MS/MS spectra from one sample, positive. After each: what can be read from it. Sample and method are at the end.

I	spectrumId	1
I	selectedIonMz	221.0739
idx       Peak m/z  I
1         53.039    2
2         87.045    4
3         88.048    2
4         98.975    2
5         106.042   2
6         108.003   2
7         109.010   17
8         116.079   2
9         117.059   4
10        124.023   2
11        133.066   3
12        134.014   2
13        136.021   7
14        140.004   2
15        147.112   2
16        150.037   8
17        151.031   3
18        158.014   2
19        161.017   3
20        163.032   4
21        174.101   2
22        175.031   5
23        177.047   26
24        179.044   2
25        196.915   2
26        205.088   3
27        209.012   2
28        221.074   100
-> Best ion formula, uncertain: C11H13N2OS+. Retention time: 20.5 min.

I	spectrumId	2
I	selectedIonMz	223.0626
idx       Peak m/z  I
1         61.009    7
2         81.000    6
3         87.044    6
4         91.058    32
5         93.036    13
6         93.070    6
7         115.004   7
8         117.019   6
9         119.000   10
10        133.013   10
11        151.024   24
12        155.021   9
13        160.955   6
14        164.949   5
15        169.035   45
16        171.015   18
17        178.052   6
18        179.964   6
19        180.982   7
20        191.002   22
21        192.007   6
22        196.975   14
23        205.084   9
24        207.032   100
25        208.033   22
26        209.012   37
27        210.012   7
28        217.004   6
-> Fragments with one fitting formula: 117.019 C4H5O4+, 93.070 C7H9+, 87.044 C4H7O2+. No formula scored well. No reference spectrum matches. Retention time: 20.6 min.

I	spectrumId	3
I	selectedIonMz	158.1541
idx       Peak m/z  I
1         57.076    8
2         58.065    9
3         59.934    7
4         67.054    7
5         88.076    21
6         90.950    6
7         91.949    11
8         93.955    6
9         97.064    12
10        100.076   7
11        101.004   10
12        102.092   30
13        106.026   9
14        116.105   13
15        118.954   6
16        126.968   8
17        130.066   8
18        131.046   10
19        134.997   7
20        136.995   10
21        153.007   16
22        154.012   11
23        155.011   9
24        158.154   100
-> Mass differences fit C4H8 to 102.092. Fragments with one fitting formula: 102.092 C5H12NO+, 100.076 C5H10NO+, 88.076 C4H10NO+, 58.065 C3H8N+. No formula scored well. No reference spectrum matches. Retention time: 20.7 min.

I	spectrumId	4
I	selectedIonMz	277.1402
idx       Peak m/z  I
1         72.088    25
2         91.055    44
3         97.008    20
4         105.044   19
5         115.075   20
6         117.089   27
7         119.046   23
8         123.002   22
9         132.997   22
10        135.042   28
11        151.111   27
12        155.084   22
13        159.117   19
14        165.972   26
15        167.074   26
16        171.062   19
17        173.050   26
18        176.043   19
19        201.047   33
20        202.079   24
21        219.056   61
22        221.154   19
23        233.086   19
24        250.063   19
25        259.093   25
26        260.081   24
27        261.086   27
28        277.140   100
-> Best ion formula, uncertain: C14H22NaO4+. This ion alone may not settle the call. Much of the strong signal is not assigned to this ion. Retention time: 21.0 min.

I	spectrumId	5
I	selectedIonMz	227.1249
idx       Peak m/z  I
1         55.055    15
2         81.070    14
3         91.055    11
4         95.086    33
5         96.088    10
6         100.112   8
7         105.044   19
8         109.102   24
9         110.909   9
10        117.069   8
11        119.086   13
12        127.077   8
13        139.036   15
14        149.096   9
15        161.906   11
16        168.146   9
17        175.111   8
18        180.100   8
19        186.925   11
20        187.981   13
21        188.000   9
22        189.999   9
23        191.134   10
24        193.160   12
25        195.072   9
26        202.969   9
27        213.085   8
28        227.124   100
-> Fragments with one fitting formula: 105.044 C6H5N2+, 55.055 C4H7+. No formula scored well. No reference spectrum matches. Retention time: 20.2 min.

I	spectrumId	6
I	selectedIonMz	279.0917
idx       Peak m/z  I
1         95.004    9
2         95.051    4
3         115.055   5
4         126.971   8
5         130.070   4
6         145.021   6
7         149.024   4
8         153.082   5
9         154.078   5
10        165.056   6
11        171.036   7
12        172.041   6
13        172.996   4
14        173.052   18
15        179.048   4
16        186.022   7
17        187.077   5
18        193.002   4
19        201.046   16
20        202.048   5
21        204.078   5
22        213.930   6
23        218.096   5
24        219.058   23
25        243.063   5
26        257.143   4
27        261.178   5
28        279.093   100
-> Best ion formula, uncertain: C18H16OP+. Retention time: 20.0 min.

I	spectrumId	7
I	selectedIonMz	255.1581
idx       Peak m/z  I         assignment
1         57.071    27        C4H9+
2         69.070    16        C5H9+
3         71.047    10
4         90.946    13
5         93.072    12
6         95.087    12
7         107.086   11        C8H11+
8         109.102   8
9         119.084   11
10        123.081   18
11        137.096   10        C9H13O+
12        139.075   20        C8H11O2+
13        149.132   27        C11H17+
14        150.969   11
15        151.148   10        C11H19+
16        152.152   13
17        153.065   9
18        167.144   14        C11H19O+ (C3H4O3 lost)
19        168.979   20
20        173.984   10
21        175.151   11
22        195.138   100       C12H19O2+ (C2H4O2 lost)
23        196.142   9
24        198.073   9
25        209.981   16
26        215.068   14
27        219.138   12        C14H19O2+ (2 H2O lost)
28        249.126   9
-> Best ion formula, uncertain: C14H23O4+. Retention time: 20.9 min.

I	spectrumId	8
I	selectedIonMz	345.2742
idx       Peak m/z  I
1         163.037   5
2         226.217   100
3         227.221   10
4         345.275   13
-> Ranked ion formulas (unconfirmed): C18H37N2O4+ (33% of fragment height). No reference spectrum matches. Retention time: 20.1 min.

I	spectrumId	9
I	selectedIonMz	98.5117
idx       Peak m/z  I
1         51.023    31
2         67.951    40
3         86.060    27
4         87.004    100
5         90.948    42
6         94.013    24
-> No formula scored well. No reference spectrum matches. Retention time: 20.1 min.

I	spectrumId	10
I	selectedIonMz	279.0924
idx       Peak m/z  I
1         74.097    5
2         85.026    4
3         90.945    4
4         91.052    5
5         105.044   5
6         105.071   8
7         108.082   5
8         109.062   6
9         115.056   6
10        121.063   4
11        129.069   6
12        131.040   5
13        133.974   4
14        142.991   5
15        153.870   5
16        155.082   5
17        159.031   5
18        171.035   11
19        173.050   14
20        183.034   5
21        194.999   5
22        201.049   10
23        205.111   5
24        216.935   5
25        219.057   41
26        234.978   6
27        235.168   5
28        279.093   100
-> Composition C18H16OP+; not identified further. Retention time: 20.4 min.

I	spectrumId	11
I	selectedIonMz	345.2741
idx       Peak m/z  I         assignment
1         69.070    4         C5H9+
2         79.021    5
3         109.101   8         C8H13+
4         119.033   4         C4H7O4+
5         119.050   9         C8H7O+
6         120.065   5         C4H10NO3+
7         131.048   5
8         146.081   6         C6H12NO3+
9         147.044   11        C9H7O2+
10        163.067   4
11        178.979   4
12        185.064   5
13        192.074   4
14        226.216   100       C14H28NO+
15        227.220   17
16        240.229   10
17        241.234   13
18        259.131   5
19        267.199   4
20        293.032   4
21        345.275   8         C18H37N2O4+ precursor
-> Best ion formula, uncertain: C18H37N2O4+. Retention time: 20.9 min.
Ranked candidates for C18H36N2O4 [M+H]+: CCCCCCCCCCCC(=O)NCCN(CCO)CC(=O)O (29%); something else (71%)

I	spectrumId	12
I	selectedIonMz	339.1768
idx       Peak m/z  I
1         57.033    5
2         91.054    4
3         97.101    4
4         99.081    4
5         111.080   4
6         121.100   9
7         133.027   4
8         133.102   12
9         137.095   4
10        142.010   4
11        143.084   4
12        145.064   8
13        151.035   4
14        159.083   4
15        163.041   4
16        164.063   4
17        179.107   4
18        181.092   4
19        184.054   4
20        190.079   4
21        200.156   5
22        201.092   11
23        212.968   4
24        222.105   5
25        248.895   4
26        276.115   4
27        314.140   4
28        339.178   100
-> Fragments with one fitting formula: 111.080 C7H11O+, 99.081 C6H11O+, 97.101 C7H13+, 91.054 C7H7+, 57.033 C3H5O+. Possible markers: 91.054 (benzyl or tropylium). No formula scored well. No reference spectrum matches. Retention time: 20.4 min.

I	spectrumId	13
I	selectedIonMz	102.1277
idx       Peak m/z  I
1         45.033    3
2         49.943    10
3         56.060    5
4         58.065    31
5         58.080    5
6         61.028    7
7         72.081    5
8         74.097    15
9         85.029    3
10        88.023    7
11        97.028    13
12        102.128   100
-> Composition C6H16N+; not identified further. This scan alone may not settle the call. Retention time: 20.7 min.

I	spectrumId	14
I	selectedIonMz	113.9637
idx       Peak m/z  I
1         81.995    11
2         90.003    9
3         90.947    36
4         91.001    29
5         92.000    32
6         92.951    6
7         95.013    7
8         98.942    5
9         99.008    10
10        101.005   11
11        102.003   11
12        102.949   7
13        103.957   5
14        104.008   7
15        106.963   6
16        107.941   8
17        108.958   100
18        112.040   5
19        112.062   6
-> Likely inorganic or metal-containing ion. Retention time: 20.2 min.

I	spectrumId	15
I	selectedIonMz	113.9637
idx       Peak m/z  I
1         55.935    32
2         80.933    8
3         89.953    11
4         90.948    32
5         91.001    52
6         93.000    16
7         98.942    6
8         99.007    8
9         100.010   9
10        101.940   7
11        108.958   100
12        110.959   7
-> Likely inorganic or metal-containing ion. Retention time: 20.8 min.

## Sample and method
Organism: Stereospermum acuminatissimum
Study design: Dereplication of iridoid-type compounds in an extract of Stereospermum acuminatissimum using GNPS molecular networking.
Study: extraction of irridoids from stereospermum genus.
